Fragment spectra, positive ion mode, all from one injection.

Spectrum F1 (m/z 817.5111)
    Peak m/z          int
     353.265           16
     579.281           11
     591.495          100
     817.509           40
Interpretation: Fragments: 591.495 C35H68NaO5+, 353.265 C19H38NaO4+. A weak lead: SQDG 32:0, C41H78O12S, [M+Na]+. Eluted at 13.7 min.

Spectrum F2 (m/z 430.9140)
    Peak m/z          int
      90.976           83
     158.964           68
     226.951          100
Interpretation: Reads as inorganic or metal-containing ion. Eluted at 13.7 min.

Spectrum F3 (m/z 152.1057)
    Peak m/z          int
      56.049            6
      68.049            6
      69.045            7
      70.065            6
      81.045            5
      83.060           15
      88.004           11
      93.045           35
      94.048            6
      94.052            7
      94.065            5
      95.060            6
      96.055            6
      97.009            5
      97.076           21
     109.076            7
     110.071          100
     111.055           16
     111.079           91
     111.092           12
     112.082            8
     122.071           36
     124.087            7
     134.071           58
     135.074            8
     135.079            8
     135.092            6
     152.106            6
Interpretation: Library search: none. No confident formula. Small ions: 122.071 C6H8N3+, 110.071 C5H8N3+, 93.045 C5H5N2+. Eluted at 13.8 min.

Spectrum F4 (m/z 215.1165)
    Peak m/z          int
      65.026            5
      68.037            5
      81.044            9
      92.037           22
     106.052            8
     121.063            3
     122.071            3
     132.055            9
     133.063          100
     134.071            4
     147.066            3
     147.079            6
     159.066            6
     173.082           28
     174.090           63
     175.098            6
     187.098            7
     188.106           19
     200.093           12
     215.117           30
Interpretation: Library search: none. No confident formula. Losses from the precursor: HCN to 188.106. Small ions: 173.082 C9H9N4+, 159.066 C8H7N4+, 81.044 C4H5N2+. Eluted at 13.8 min.

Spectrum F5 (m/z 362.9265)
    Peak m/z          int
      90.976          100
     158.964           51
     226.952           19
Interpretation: Reads as inorganic or metal-containing ion. Eluted at 13.8 min.

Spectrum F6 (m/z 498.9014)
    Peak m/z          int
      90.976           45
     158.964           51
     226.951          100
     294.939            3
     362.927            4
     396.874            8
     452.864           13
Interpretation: Probably not a sample metabolite as such: salt cluster ion, C7H3O10F6Na6+. Eluted at 13.8 min.

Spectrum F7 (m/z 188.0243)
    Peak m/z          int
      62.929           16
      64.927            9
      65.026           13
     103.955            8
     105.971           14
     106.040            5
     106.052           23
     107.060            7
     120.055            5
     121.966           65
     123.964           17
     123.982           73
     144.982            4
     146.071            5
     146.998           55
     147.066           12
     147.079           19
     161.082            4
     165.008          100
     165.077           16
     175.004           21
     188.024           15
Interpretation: Reads as inorganic or metal-containing ion. This scan alone may not settle the call. Eluted at 13.9 min.

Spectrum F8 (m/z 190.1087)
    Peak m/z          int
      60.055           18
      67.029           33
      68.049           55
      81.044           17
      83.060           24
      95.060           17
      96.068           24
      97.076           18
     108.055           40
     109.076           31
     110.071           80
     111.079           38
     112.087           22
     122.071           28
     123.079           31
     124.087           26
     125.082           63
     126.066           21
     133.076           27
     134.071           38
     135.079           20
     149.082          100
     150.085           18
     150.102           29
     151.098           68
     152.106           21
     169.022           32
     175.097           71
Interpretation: The ion is C9H12N5+. This scan alone may not settle the call. Eluted at 13.9 min.

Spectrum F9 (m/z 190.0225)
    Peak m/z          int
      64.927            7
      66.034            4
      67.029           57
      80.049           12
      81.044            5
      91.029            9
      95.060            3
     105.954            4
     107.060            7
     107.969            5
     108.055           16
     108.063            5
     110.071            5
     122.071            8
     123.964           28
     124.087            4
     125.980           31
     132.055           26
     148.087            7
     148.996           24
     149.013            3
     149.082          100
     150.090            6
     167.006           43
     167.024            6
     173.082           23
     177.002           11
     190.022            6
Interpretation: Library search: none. No confident formula. Small ions: 91.029 C5H3N2+, 67.029 C3H3N2+. Eluted at 13.9 min.

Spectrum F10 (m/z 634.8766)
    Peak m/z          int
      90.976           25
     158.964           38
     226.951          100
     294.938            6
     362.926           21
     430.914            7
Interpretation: Reads as inorganic or metal-containing ion. Eluted at 13.9 min.

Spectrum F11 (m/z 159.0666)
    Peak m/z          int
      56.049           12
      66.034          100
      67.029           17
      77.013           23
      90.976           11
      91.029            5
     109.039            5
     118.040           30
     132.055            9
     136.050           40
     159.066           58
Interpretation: Likely formula C8H6N4 ([M+H]+, ion C8H7N4+). Eluted at 13.9 min.

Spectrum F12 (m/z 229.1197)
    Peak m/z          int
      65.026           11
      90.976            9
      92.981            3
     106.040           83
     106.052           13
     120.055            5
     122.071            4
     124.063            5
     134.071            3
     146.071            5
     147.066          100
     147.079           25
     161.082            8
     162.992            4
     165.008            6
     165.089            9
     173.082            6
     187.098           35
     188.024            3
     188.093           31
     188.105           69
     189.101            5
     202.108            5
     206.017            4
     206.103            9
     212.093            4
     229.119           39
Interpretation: Best ion formula, uncertain: C11H13N6+. Eluted at 14.0 min.

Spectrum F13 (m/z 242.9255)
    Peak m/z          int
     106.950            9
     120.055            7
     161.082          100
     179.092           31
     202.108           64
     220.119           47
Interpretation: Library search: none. No confident formula. Eluted at 14.0 min.

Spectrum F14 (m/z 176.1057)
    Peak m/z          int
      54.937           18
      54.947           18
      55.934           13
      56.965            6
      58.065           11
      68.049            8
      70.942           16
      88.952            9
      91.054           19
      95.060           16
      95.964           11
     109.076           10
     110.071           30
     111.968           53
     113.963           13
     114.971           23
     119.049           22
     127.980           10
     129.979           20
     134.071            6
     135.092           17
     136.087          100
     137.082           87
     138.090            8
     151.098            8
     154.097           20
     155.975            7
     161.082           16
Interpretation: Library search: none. No confident formula. Small ions: 137.082 C6H9N4+, 136.087 C7H10N3+, 110.071 C5H8N3+. Eluted at 14.0 min.

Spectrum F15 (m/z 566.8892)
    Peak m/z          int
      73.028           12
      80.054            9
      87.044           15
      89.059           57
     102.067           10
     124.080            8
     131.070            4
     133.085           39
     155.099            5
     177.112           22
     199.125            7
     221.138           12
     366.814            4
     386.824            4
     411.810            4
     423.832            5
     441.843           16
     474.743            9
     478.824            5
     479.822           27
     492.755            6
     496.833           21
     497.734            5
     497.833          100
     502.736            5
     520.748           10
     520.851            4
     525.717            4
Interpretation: Reads as inorganic or metal-containing ion. This scan alone may not settle the call. Eluted at 14.0 min.

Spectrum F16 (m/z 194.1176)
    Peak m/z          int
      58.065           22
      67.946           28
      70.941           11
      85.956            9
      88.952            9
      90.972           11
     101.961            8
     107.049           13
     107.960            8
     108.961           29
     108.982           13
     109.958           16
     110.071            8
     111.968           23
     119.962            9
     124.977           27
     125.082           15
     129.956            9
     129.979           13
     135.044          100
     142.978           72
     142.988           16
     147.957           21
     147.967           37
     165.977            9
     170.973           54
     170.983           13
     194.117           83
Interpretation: Likely formula C11H15NO2 ([M+H]+, ion C11H16NO2+). Much of the strong signal is not assigned to this ion. Eluted at 14.0 min.

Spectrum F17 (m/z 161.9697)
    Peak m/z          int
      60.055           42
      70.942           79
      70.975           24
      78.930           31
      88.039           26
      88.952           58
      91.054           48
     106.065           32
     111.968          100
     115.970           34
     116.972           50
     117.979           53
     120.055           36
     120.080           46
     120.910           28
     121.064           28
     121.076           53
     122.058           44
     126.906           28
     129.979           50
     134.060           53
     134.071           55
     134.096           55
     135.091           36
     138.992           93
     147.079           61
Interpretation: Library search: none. No confident formula. Losses from the precursor: CO2 to 117.979. Eluted at 14.0 min.

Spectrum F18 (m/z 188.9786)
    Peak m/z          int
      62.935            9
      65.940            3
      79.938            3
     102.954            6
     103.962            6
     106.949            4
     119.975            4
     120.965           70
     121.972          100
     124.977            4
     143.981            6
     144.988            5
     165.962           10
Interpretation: Reads as inorganic or metal-containing ion. Eluted at 14.0 min.

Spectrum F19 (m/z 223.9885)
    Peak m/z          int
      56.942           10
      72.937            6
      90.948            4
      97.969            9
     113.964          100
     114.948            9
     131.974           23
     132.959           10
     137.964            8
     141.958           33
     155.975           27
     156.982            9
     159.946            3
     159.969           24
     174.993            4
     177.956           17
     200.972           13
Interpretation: Reads as inorganic or metal-containing ion. Eluted at 14.0 min.

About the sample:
Mass spectrometer: Orbitrap Fusion Lumos
Sample: method: positive mode, MS2, Orbitrap Fusion Lumos; run type: blank
Dataset: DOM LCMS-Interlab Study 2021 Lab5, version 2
